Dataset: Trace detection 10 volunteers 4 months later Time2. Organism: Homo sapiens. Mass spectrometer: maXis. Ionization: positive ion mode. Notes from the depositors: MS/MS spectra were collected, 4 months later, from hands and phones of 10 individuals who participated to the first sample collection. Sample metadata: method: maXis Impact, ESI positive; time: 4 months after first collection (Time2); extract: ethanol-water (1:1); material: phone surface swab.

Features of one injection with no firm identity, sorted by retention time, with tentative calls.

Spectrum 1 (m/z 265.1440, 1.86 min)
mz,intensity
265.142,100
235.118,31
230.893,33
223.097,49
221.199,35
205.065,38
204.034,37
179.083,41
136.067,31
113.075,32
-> Ion formula probably C15H21O4+. Much of the strong signal is not assigned to this ion.

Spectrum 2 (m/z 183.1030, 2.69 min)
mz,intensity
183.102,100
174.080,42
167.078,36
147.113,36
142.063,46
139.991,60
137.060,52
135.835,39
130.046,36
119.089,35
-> Ion formula probably C10H15O3+. Much of the strong signal is not assigned to this ion.

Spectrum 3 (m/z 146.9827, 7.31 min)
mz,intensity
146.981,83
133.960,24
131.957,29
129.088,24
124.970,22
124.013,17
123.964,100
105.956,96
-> Reads as inorganic or metal-containing ion. (p = 0.80)

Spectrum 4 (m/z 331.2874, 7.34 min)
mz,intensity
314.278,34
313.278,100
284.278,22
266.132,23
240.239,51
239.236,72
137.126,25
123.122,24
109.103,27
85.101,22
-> Ion formula probably C19H39O4+.

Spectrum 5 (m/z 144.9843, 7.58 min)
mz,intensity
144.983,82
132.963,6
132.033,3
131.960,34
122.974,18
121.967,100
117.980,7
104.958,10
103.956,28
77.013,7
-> Ion formula probably C5H2N2NaS+. Much of the strong signal is not assigned to this ion.

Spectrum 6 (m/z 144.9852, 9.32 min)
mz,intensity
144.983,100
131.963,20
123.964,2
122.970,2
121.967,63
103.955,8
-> Ion formula probably C5H2N2NaS+.
